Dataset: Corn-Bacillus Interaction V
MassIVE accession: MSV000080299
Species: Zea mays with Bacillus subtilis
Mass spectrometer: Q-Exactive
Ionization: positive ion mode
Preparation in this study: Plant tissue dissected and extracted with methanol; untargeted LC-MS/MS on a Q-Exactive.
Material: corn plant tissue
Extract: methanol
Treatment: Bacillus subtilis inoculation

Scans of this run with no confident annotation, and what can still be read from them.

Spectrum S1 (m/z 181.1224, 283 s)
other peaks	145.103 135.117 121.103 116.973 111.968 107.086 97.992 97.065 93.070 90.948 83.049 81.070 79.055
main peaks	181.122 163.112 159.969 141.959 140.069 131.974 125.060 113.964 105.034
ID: Composition C11H17O2+; not identified further. This scan alone may not settle the call. Much of the strong signal is not assigned to this ion.

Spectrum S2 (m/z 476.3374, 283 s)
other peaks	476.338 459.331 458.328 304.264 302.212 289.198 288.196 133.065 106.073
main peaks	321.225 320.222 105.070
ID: Tentative composition C28H46NO5+. This scan alone may not settle the call.
Peak formulas, by exact mass: 105.070 C8H9+; 288.196 C18H26NO2+; 302.212 C19H28NO2+; 320.222 C19H30NO3+; 458.328 C28H44NO4+ loss of H2O; 476.338 C28H46NO5+ precursor

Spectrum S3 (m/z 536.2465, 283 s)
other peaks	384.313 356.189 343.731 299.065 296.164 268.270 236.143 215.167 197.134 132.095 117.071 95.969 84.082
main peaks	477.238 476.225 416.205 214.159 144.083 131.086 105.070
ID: Neutral losses: C2H4O2 to 476.225. Small ions: 131.086 C10H11+, 105.070 C8H9+.

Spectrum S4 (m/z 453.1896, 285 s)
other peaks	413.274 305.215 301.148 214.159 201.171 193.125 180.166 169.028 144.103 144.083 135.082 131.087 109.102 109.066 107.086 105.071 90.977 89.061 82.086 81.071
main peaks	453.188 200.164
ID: Tentative composition C24H30NaO7+. Another ion of the same compound would help confirm this.

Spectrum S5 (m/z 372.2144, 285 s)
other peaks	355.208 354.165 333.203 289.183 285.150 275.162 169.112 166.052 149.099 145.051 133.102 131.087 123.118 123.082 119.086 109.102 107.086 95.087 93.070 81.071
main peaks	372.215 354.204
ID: Likely formula C20H31NO4 ([M+Na]+, ion C20H31NNaO4+). Another ion of the same compound would help confirm this.
Peak formulas, by exact mass: 81.071 C6H9+; 93.070 C7H9+; 95.087 C7H11+; 107.086 C8H11+; 109.102 C8H13+; 119.086 C9H11+; 123.082 C8H11O+; 133.102 C10H13+; 275.162 C15H24NaO3+ loss of C5H7NO; 333.203 C18H30NaO4+ loss of C2HN; 354.204 C20H29NNaO3+ loss of H2O; 372.215 C20H31NNaO4+ precursor

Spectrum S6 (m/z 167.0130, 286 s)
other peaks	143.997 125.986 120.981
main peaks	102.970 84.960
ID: Reads as inorganic or metal-containing ion.

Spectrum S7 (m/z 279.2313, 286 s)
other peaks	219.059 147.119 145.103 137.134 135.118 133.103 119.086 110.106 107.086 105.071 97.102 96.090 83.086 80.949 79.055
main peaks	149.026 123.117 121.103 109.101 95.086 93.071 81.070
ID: Composition C18H31O2+; not identified further. Class: Fatty Acyls. This scan alone may not settle the call.
Peak formulas, by exact mass: 79.055 C6H7+; 81.070 C6H9+; 83.086 C6H11+; 95.086 C7H11+; 97.102 C7H13+; 105.071 C8H9+; 107.086 C8H11+; 109.101 C8H13+; 119.086 C9H11+; 123.117 C9H15+

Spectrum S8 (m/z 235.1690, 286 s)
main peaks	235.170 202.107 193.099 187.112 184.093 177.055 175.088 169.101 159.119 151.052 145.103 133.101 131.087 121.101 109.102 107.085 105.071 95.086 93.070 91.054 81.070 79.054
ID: Composition C15H23O2+; not identified further.

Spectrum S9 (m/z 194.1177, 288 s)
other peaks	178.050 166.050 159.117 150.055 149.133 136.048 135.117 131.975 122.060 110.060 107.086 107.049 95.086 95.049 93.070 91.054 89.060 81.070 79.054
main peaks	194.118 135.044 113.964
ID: Likely formula C11H15NO2 ([M+H]+, ion C11H16NO2+).
Peak formulas, by exact mass: 81.070 C6H9+; 93.070 C7H9+; 107.049 C7H7O+ loss of C4H9NO; 135.044 C8H7O2+ loss of C3H9N; 150.055 C8H8NO2+ loss of C3H8; 194.118 C11H16NO2+ precursor

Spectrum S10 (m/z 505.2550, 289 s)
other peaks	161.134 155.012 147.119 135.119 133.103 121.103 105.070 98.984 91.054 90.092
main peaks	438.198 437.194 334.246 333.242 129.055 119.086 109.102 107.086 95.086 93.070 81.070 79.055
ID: Probably LPG 18:4, C24H41O9P, as [M+H]+.
Peak formulas, by exact mass: 79.055 C6H7+; 81.070 C6H9+; 91.054 C7H7+; 93.070 C7H9+; 95.086 C7H11+; 98.984 H4O4P+; 105.070 C8H9+; 107.086 C8H11+; 109.102 C8H13+; 119.086 C9H11+; 129.055 C6H9O3+; 333.242 C21H33O3+; 437.194 C19H34O9P+ loss of C5H8

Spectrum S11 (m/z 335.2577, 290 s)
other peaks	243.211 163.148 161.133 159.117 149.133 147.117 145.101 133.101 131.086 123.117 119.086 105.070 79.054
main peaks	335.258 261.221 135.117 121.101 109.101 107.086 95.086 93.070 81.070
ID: A weak lead: MG 18:3, C21H36O4, [M+H-H2O]+.
Peak formulas, by exact mass: 79.054 C6H7+; 81.070 C6H9+; 93.070 C7H9+; 95.086 C7H11+; 105.070 C8H9+; 107.086 C8H11+; 109.101 C8H13+; 119.086 C9H11+; 121.101 C9H13+; 123.117 C9H15+; 131.086 C10H11+; 133.101 C10H13+; 135.117 C10H15+; 145.101 C11H13+; 147.117 C11H15+; 149.133 C11H17+; 159.117 C12H15+; 161.133 C12H17+; 163.148 C12H19+; 243.211 C18H27+ loss of C3H8O3; 261.221 C18H29O+ loss of C3H6O2; 335.258 C21H35O3+ precursor

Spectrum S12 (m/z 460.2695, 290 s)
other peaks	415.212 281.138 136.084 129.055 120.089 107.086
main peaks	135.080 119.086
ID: Likely formula C26H34O6 ([M+NH4]+, ion C26H38NO6+). This scan alone may not settle the call.
Peak formulas, by exact mass: 107.086 C8H11+; 119.086 C9H11+; 135.080 C9H11O+

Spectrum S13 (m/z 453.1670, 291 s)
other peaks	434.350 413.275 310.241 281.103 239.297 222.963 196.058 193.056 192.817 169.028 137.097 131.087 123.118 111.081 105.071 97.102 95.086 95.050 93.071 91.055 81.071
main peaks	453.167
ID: Tentative composition C24H30KO6+. This scan alone may not settle the call.
Peak formulas, by exact mass: 81.071 C6H9+; 91.055 C7H7+; 93.071 C7H9+; 95.050 C6H7O+; 95.086 C7H11+; 97.102 C7H13+; 111.081 C7H11O+; 123.118 C9H15+; 131.087 C10H11+; 137.097 C9H13O+; 281.103 C14H17O6+; 453.167 C24H30KO6+ precursor

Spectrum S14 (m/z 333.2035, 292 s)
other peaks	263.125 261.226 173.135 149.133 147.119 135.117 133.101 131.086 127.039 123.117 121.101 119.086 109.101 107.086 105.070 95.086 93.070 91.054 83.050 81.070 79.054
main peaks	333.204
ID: Tentative composition C18H30NaO4+.
Peak formulas, by exact mass: 79.054 C6H7+; 81.070 C6H9+; 83.050 C5H7O+; 91.054 C7H7+; 93.070 C7H9+; 95.086 C7H11+; 105.070 C8H9+; 107.086 C8H11+; 109.101 C8H13+; 119.086 C9H11+; 121.101 C9H13+; 123.117 C9H15+; 127.039 C6H7O3+; 131.086 C10H11+; 133.101 C10H13+; 135.117 C10H15+; 149.133 C11H17+; 263.125 C13H20NaO4+ loss of C5H10; 333.204 C18H30NaO4+ precursor

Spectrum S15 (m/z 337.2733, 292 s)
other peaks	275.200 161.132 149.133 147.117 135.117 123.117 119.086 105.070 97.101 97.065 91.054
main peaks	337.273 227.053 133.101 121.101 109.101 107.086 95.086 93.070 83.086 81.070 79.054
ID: A weak lead: MG 18:2, C21H38O4, [M+H-H2O]+.
Peak formulas, by exact mass: 79.054 C6H7+; 81.070 C6H9+; 83.086 C6H11+; 91.054 C7H7+; 93.070 C7H9+; 95.086 C7H11+; 97.065 C6H9O+; 97.101 C7H13+; 105.070 C8H9+; 107.086 C8H11+; 109.101 C8H13+; 119.086 C9H11+; 121.101 C9H13+; 123.117 C9H15+; 133.101 C10H13+; 135.117 C10H15+; 147.117 C11H15+; 149.133 C11H17+; 161.132 C12H17+; 275.200 C18H27O2+ loss of C3H10O; 337.273 C21H37O3+ precursor

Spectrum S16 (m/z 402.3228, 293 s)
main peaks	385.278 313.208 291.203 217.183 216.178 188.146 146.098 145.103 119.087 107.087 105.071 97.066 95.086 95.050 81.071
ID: Tentative composition C22H44NO5+. This scan alone may not settle the call.

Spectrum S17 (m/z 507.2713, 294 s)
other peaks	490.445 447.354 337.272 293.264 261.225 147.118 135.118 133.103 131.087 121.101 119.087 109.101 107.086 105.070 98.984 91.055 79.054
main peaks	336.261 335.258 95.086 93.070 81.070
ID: Probably LPG 18:3, C24H43O9P, as [M+H]+.
Peak formulas, by exact mass: 79.054 C6H7+; 81.070 C6H9+; 91.055 C7H7+; 93.070 C7H9+; 95.086 C7H11+; 98.984 H4O4P+; 105.070 C8H9+; 107.086 C8H11+; 109.101 C8H13+; 121.101 C9H13+; 335.258 C21H35O3+

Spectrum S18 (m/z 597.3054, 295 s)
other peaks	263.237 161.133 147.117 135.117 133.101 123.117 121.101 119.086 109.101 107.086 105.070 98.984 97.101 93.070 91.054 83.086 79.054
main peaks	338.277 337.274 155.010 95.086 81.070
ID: A weak lead: LPI 18:2, C27H49O12P, [M+H]+.
Peak formulas, by exact mass: 79.054 C6H7+; 81.070 C6H9+; 83.086 C6H11+; 91.054 C7H7+; 93.070 C7H9+; 95.086 C7H11+; 97.101 C7H13+; 98.984 H4O4P+; 105.070 C8H9+; 107.086 C8H11+; 109.101 C8H13+; 119.086 C9H11+; 121.101 C9H13+; 123.117 C9H15+; 133.101 C10H13+; 135.117 C10H15+; 147.117 C11H15+; 155.010 C3H8O5P+; 161.133 C12H17+; 263.237 C18H31O+; 337.274 C21H37O3+

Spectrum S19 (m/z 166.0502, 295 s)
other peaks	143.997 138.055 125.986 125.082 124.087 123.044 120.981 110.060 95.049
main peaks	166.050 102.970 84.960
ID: Probably not a sample metabolite as such: calcium adduct ion, CaC2H12N3O3+.

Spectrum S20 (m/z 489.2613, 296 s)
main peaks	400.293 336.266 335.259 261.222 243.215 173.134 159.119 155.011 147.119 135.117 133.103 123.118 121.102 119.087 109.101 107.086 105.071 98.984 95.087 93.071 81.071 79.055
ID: Tentative composition C24H42O8P+. Class: Glycerophospholipids.
Peak formulas, by exact mass: 79.055 C6H7+; 81.071 C6H9+; 98.984 H4O4P+; 107.086 C8H11+; 109.101 C8H13+; 121.102 C9H13+; 123.118 C9H15+; 135.117 C10H15+; 155.011 C3H8O5P+; 261.222 C18H29O+; 335.259 C21H35O3+; 336.266 C21H36O3+•

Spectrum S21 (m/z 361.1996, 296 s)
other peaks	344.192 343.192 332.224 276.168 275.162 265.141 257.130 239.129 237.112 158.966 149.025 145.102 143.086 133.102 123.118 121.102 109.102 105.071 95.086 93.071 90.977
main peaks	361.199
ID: Tentative composition C19H30NaO5+. This scan alone may not settle the call.

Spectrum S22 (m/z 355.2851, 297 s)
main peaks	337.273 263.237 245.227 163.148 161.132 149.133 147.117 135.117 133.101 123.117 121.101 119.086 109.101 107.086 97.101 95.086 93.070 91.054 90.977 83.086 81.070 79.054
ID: Likely formula C21H38O4 ([M+H]+, ion C21H39O4+).
Peak formulas, by exact mass: 79.054 C6H7+; 81.070 C6H9+; 83.086 C6H11+; 91.054 C7H7+; 93.070 C7H9+; 95.086 C7H11+; 97.101 C7H13+; 107.086 C8H11+; 109.101 C8H13+; 119.086 C9H11+; 121.101 C9H13+; 123.117 C9H15+; 133.101 C10H13+; 135.117 C10H15+; 147.117 C11H15+; 149.133 C11H17+; 161.132 C12H17+; 163.148 C12H19+; 245.227 C18H29+; 263.237 C18H31O+ loss of C3H8O3; 337.273 C21H37O3+ loss of H2O
